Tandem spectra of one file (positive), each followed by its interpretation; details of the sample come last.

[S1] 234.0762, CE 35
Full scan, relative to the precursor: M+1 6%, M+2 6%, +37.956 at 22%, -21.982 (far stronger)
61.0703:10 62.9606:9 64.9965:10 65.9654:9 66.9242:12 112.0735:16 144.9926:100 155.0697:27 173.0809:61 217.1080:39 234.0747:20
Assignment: Composition C7H17NNaO4S+; not identified further. Another ion of the same compound would help confirm this. tR 1096 s.

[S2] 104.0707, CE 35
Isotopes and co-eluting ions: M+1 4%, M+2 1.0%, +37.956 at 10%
55.0412:8 57.0342:23[C3H5O+ (CH5NO lost)] 58.0659:21[C3H8N+ (CH2O2 lost)] 59.0176:9 86.0603:100[C4H8NO+ (H2O lost)] 104.0708:89[C4H10NO2+ (precursor)]
Assignment: Tentatively 3-aminoisobutanoic acid, CC(CN)C(=O)O (C4H9NO2, [M+H]+). tR 1099 s.
Possible structures for C4H9NO2 [M+H]+ (probability): 3-aminoisobutanoic acid, CC(CN)C(=O)O 0.62; none of these 0.38

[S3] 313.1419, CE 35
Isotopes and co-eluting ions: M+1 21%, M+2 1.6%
91.0545:100[C7H7+] 144.9274:9 149.0231:43[C8H5O3+]
Assignment: Likely Benzyl butyl phthalate, CCCCOC(=O)c1ccccc1C(=O)OCc1ccccc1 or a close isomer (C19H20O4, [M+H]+). Class: Benzene and substituted derivatives. tR 1100 s.
Possible structures for C19H20O4 [M+H]+ (probability): Benzyl butyl phthalate, CCCCOC(=O)c1ccccc1C(=O)OCc1ccccc1 0.86; none of these 0.14

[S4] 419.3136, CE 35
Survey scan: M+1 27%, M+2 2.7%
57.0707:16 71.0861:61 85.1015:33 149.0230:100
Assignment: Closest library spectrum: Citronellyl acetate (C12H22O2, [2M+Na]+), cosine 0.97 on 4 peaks; too weak to name it. Candidate ion formulas, none certain: C26H43O4+, score 0.87. Assuming C26H43O4+: fragments: 149.0230 C8H5O3+, 85.1015 C6H13+, 71.0861 C5H11+, 57.0707 C4H9+. tR 1103 s.

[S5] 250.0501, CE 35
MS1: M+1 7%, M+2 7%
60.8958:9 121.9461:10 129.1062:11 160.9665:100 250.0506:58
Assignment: Likely inorganic or metal-containing ion. tR 1106 s.

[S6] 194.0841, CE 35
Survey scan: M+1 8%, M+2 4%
71.0734:6 72.0813:54[C4H10N+] 87.0442:4[C4H7O2+] 123.0110:31[C3H7O3S+ (C4H9N lost)] 135.0437:10 141.0214:7 147.0803:12 194.0842:100[C7H16NO3S+ (precursor)]
Assignment: Ion formula probably C7H16NO3S+. tR 1107 s.

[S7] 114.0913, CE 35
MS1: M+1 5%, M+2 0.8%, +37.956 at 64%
54.9252:33 70.0658:100[C4H8N+ (C2H4O lost)] 88.0764:93[C4H10NO+ (C2H2 lost)] 111.9189:30
Assignment: Ion formula probably C6H12NO+. tR 1114 s.
Possible structures for C6H11NO [M+H]+ (probability): 2,4,5-trimethyl-2,5-dihydro-1,3-oxazole, CC1=NC(C)OC1C 0.18; none of these 0.82

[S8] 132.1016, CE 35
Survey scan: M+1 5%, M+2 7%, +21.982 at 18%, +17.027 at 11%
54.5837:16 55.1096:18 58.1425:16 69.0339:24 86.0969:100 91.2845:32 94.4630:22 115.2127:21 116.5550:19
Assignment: Composition C6H14NO2+; not identified further. A better scan would help confirm this. tR 1114 s.

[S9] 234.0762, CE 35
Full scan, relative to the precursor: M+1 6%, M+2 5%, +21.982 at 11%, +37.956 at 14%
76.0932:5 112.0737:19[C4H11NNaO+] 144.9926:100[C3H6NaO3S+ (C4H11NO lost)] 155.0704:16 173.0807:19 192.2319:6 217.1080:24 234.0735:36
Assignment: Tentatively C[N+](C)(CCO)CCCS(=O)(=O)[O-] (C7H17NO4S, [M+Na]+). Class: Organic sulfonic acids and derivatives. tR 1118 s.
Possible structures for C7H17NO4S [M+Na]+ (probability): C[N+](C)(CCO)CCCS(=O)(=O)[O-] 0.59; none of these 0.41

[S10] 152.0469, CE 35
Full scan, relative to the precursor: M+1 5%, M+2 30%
58.0658:8[C3H8N+ (C3H3KO lost)] 59.0737:8 70.0231:5 73.0649:6[C4H9O+ (C2H2KN lost)] 136.0241:6 152.0469:100[C6H11KNO+ (precursor)]
Assignment: Ion formula probably C6H11KNO+. Another ion of the same compound would help confirm this. tR 1118 s.

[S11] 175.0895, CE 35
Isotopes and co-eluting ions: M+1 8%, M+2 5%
66.9596:5 86.0064:10[C3H4NS+ (C4H11NO lost)] 88.0219:92[C3H6NS+ (C4H9NO lost)] 130.0319:100[C5H8NOS+ (C2H7N lost)] 131.0865:5 152.8761:5 175.0906:8[C7H15N2OS+ (precursor)]
Assignment: Tentatively N,N-dimethylmorpholine-4-carbothioamide, CN(C)C(=S)N1CCOCC1 (C7H14N2OS, [M+H]+). tR 1121 s.
Possible structures for C7H14N2OS [M+H]+ (probability): N,N-dimethylmorpholine-4-carbothioamide, CN(C)C(=S)N1CCOCC1 0.58; none of these 0.42

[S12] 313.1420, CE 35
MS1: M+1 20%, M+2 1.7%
91.0545:100[C7H7+] 144.9270:16 149.0229:44[C8H5O3+]
Assignment: Likely Benzyl butyl phthalate, CCCCOC(=O)c1ccccc1C(=O)OCc1ccccc1 or a close isomer (C19H20O4, [M+H]+). Class: Benzene and substituted derivatives. tR 1125 s.
Possible structures for C19H20O4 [M+H]+ (probability): Benzyl butyl phthalate, CCCCOC(=O)c1ccccc1C(=O)OCc1ccccc1 0.85; none of these 0.15

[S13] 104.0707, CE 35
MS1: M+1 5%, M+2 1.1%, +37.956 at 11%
57.0341:16[C3H5O+ (CH5NO lost)] 58.0658:23[C3H8N+ (CH2O2 lost)] 60.9725:8 71.0632:8 86.0604:100[C4H8NO+ (H2O lost)] 104.0708:79[C4H10NO2+ (precursor)]
Assignment: Tentatively 3-aminoisobutanoic acid, CC(CN)C(=O)O (C4H9NO2, [M+H]+). tR 1128 s.
Possible structures for C4H9NO2 [M+H]+ (probability): 3-aminoisobutanoic acid, CC(CN)C(=O)O 0.62; none of these 0.38

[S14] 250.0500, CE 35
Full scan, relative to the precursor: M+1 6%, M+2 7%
54.4917:14 60.9836:15 160.9666:100[C3H6KO3S+ (C4H11NO lost)] 250.0514:79[C7H17KNO4S+ (precursor)]
Assignment: Composition C7H17KNO4S+; not identified further. Another ion of the same compound would help confirm this. tR 1128 s.

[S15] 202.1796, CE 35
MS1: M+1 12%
53.7191:3 54.2560:3 62.0607:9[C2H8NO+] 74.3099:3 78.3523:3 100.7361:3 101.2188:3 102.0915:36[C5H12NO+] 109.3781:3 117.2293:4 155.3280:3 202.1798:100[C11H24NO2+ (precursor)]
Assignment: Likely 4-Hydroxy-1-(2-hydroxyethyl)-2,2,6,6-tetramethylpiperidine, CC1(C)CC(O)CC(C)(C)N1CCO or a close isomer (C11H23NO2, [M+H]+). tR 1129 s.
Possible structures for C11H23NO2 [M+H]+ (probability): 4-Hydroxy-1-(2-hydroxyethyl)-2,2,6,6-tetramethylpiperidine, CC1(C)CC(O)CC(C)(C)N1CCO 0.35; none of these 0.65

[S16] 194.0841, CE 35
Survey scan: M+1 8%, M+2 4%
71.0734:4 72.0813:54[C4H10N+] 87.0446:3[C4H7O2+] 119.1421:2 123.0108:27[C3H7O3S+ (C4H9N lost)] 135.0435:9 135.0529:2 141.0215:5 147.0800:10 177.9884:2 194.0841:100[C7H16NO3S+ (precursor)]
Assignment: Ion formula probably C7H16NO3S+. tR 1132 s.

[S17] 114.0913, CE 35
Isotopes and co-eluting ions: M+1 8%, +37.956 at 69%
70.0658:84[C4H8N+ (C2H4O lost)] 70.0700:24 88.0761:100[C4H10NO+ (C2H2 lost)] 88.9578:37 88.9837:32
Assignment: Ion C6H12NO+, likely [M+H]+ of C6H11NO; structure open. tR 1136 s.

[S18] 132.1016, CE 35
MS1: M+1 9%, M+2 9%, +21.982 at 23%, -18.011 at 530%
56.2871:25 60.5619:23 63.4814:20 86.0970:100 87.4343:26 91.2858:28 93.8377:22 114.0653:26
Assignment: Ion C6H14NO2+, likely [M+H]+ of C6H13NO2; structure open. Much of the strong signal is not assigned to this ion. tR 1136 s.

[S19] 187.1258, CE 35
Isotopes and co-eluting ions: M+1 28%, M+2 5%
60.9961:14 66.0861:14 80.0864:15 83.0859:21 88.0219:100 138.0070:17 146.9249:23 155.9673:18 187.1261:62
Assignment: Low-mass fragments fit 83.0859 C6H11+. tR 1140 s.

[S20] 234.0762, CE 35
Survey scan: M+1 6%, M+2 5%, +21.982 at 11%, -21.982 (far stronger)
112.0740:13[C4H11NNaO+] 144.9927:100[C3H6NaO3S+ (C4H11NO lost)] 155.0705:6 173.0818:14 217.1079:13 234.0751:42[C7H17NNaO4S+ (precursor)]
Assignment: Tentatively C[N+](C)(CCO)CCCS(=O)(=O)[O-] (C7H17NO4S, [M+Na]+). tR 1143 s.
Possible structures for C7H17NO4S [M+Na]+ (probability): C[N+](C)(CCO)CCCS(=O)(=O)[O-] 0.59; none of these 0.41

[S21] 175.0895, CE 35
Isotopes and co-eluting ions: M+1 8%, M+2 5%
70.0657:5[C4H8N+] 80.0891:5 81.0576:5 86.0064:5[C3H4NS+ (C4H11NO lost)] 88.0219:98[C3H6NS+ (C4H9NO lost)] 116.0708:5 130.0320:100[C5H8NOS+ (C2H7N lost)]
Assignment: Ion formula probably C7H15N2OS+. tR 1143 s.
Possible structures for C7H14N2OS [M+H]+ (probability): N,N-dimethylmorpholine-4-carbothioamide, CN(C)C(=S)N1CCOCC1 0.22; none of these 0.78

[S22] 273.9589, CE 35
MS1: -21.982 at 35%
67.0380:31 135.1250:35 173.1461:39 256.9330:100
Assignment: Composition C5H6ClN5NaOS2+; not identified further. A better scan would help confirm this. tR 1146 s.

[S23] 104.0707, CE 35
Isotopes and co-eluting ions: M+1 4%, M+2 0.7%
57.0341:21[C3H5O+ (CH5NO lost)] 58.0658:21[C3H8N+ (CH2O2 lost)] 86.0605:100[C4H8NO+ (H2O lost)] 94.8599:8 104.0707:90[C4H10NO2+ (precursor)]
Assignment: Tentatively 3-aminoisobutanoic acid, CC(CN)C(=O)O (C4H9NO2, [M+H]+). tR 1150 s.
Possible structures for C4H9NO2 [M+H]+ (probability): 3-aminoisobutanoic acid, CC(CN)C(=O)O 0.62; none of these 0.38

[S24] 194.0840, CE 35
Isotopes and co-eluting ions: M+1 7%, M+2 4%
71.0735:5 72.0813:44[C4H10N+] 87.0443:4[C4H7O2+] 123.0108:30[C3H7O3S+ (C4H9N lost)] 123.0472:3[C4H11O2S+ (C3H5NO lost)] 135.0438:9 141.0213:4 147.0799:11 173.8018:2 194.0841:100[C7H16NO3S+ (precursor)]
Assignment: Ion formula probably C7H16NO3S+. tR 1154 s.

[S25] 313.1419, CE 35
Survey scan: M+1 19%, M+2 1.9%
91.0545:100[C7H7+] 144.9271:10 149.0229:38[C8H5O3+]
Assignment: Likely Benzyl butyl phthalate, CCCCOC(=O)c1ccccc1C(=O)OCc1ccccc1 or a close isomer (C19H20O4, [M+H]+). Class: Benzene and substituted derivatives. tR 1154 s.
Possible structures for C19H20O4 [M+H]+ (probability): Benzyl butyl phthalate, CCCCOC(=O)c1ccccc1C(=O)OCc1ccccc1 0.86; none of these 0.14

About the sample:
Species: Mus musculus
Acquired on: Thermo Q Exactive Orbitrap
Material: maternal serum
Treatment: 13C-glucose infusion of dam for 3 hours
Genotype: Akita diabetic dam
Health: diabetic pregnancy (hyperglycemic)
Time: embryonic day 15
Dataset: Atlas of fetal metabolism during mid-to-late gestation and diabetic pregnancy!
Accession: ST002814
